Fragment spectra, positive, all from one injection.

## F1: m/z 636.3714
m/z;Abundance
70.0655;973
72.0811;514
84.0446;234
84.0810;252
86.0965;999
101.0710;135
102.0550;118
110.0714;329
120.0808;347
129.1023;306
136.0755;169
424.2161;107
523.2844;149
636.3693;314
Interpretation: Ion formula probably C28H51N7NaO8+. This ion alone may not settle the call. (p = 0.60). tR 3.0 min.
Fragment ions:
- 70.0655 = C4H8N+
- 72.0811 = C4H10N+
- 84.0446 = C4H6NO+
- 84.0810 = C5H10N+
- 86.0965 = C5H12N+
- 101.0710 = C4H9N2O+
- 102.0550 = C4H8NO2+
- 110.0714 = C5H8N3+
- 120.0808 = C8H10N+
- 136.0755 = C8H10NO+
- 523.2844 = C22H40N6NaO7+
- 636.3693 = C28H51N7NaO8+ precursor

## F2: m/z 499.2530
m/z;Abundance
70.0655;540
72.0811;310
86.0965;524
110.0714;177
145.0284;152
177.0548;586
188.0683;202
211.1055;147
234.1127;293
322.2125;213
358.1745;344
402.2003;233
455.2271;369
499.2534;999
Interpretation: C24H36N4NaO6+; most likely C24H36N4O6 as [M+Na]+. No structure assigned. This scan alone may not settle the call. (p = 0.89). tR 3.0 min.
Fragment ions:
- 70.0655 = C4H8N+
- 72.0811 = C4H10N+
- 86.0965 = C5H12N+
- 110.0714 = C5H8N3+
- 145.0284 = C9H5O2+
- 177.0548 = C10H9O3+
- 188.0683 = C9H11NNaO2+
- 211.1055 = C8H16N2NaO3+
- 234.1127 = C13H16NO3+
- 322.2125 = C17H28N3O3+
- 358.1745 = C17H25N3NaO4+
- 402.2003 = C19H29N3NaO5+
- 455.2271 = C22H32N4NaO5+
- 499.2534 = C24H36N4NaO6+ precursor
Ranked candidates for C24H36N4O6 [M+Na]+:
- CCC(C)C(N)C(=O)NC(C(=O)NC(Cc1ccccc1)C(=O)N1CCCC1C(=O)O)C(C)O (in silico), p=8%
- CCC(C)C(NC(=O)C(N)C(C)O)C(=O)NC(Cc1ccccc1)C(=O)N1CCCC1C(=O)O (in silico), p=3%
- none of these, p=89%

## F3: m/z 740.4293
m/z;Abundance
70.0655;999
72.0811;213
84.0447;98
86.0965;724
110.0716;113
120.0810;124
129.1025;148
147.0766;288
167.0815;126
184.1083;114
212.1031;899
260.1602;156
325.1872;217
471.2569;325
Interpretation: Small ions: 167.0815 C8H11N2O2+, 147.0766 C5H11N2O3+, 120.0810 C8H10N+, 110.0716 C5H8N3+, 86.0965 C5H12N+, 84.0447 C4H6NO+, 72.0811 C4H10N+, 70.0655 C4H8N+. Commonly read as 86.0965 (leucine or isoleucine immonium), 70.0655 (proline immonium), though other structures fit. tR 3.0 min.

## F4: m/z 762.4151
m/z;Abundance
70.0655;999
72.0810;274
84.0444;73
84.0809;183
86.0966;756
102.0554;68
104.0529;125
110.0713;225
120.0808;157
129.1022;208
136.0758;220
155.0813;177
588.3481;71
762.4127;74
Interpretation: Small ions: 136.0758 C8H10NO+, 120.0808 C8H10N+, 110.0713 C5H8N3+, 102.0554 C4H8NO2+, 86.0966 C5H12N+, 84.0809 C5H10N+, 84.0444 C4H6NO+, 72.0810 C4H10N+, 70.0655 C4H8N+. Commonly read as 136.0758 (tyrosine immonium), 120.0808 (phenylalanine immonium), 110.0713 (histidine immonium), though other structures fit. tR 3.0 min.

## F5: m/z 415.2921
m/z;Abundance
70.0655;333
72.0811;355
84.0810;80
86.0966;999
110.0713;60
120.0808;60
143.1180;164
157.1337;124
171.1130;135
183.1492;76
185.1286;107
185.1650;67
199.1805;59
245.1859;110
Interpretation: [M+H]+ of C20H38N4O5; a weak lead is CC(C)CC(NC(=O)C(CC(C)C)NC(=O)C(NC(=O)C(C)N)C(C)C)C(=O)O or something close to it. Likely class: Polypeptides. (p = 0.51). tR 3.0 min.
Fragment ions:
- 70.0655 = C4H8N+
- 72.0811 = C4H10N+
- 84.0810 = C5H10N+
- 86.0966 = C5H12N+
- 110.0713 = C5H8N3+
- 120.0808 = C8H10N+
- 143.1180 = C7H15N2O+
- 157.1337 = C8H17N2O+
- 171.1130 = C8H15N2O2+
- 183.1492 = C10H19N2O+
- 185.1286 = C9H17N2O2+
- 185.1650 = C10H21N2O+
- 199.1805 = C11H23N2O+
- 245.1859 = C12H25N2O3+

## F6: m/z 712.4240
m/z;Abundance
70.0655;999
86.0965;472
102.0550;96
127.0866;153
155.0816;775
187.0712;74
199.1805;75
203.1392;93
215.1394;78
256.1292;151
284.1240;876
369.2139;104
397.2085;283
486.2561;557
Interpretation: C33H58N7O10+; most likely C33H57N7O10 as [M+H]+. No structure assigned. (p = 0.86). tR 3.0 min.
Fragment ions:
- 70.0655 = C4H8N+
- 86.0965 = C5H12N+
- 102.0550 = C4H8NO2+
- 127.0866 = C6H11N2O+
- 155.0816 = C7H11N2O2+
- 187.0712 = C7H11N2O4+
- 199.1805 = C11H23N2O+
- 203.1392 = C9H19N2O3+
- 215.1394 = C10H19N2O3+
- 256.1292 = C11H18N3O4+
- 284.1240 = C12H18N3O5+
- 486.2561 = C21H36N5O8+

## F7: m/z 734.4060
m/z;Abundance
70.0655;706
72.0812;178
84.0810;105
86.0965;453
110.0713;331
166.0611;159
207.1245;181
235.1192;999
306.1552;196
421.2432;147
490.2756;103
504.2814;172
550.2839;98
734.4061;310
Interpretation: C33H57N7NaO10+; most likely C33H57N7O10 as [M+Na]+. No structure assigned. This ion alone may not settle the call. (p = 0.80). tR 3.0 min.
Fragment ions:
- 70.0655 = C4H8N+
- 72.0812 = C4H10N+
- 84.0810 = C5H10N+
- 86.0965 = C5H12N+
- 110.0713 = C5H8N3+
- 166.0611 = C7H8N3O2+
- 207.1245 = C10H15N4O+
- 235.1192 = C11H15N4O2+
- 734.4061 = C33H57N7NaO10+ precursor

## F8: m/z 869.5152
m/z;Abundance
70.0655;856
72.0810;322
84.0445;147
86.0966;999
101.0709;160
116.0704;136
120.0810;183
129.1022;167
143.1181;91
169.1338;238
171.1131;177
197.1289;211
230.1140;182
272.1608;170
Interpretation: Ion formula probably C44H69N8O10+. This ion alone may not settle the call. (p = 0.53). tR 3.0 min.
Fragment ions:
- 70.0655 = C4H8N+
- 72.0810 = C4H10N+
- 84.0445 = C4H6NO+
- 86.0966 = C5H12N+
- 101.0709 = C4H9N2O+
- 116.0704 = C5H10NO2+
- 120.0810 = C8H10N+
- 143.1181 = C7H15N2O+
- 169.1338 = C9H17N2O+
- 171.1131 = C8H15N2O2+
- 197.1289 = C10H17N2O2+
- 230.1140 = C9H16N3O4+
- 272.1608 = C12H22N3O4+

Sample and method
Organism: Mus musculus
Instrument: Q Exactive
Extract: methanol-water (1:1)
Method: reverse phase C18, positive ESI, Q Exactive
Material: jejunum
Data set: ABX 3D Mouse Plates 1-16
Repository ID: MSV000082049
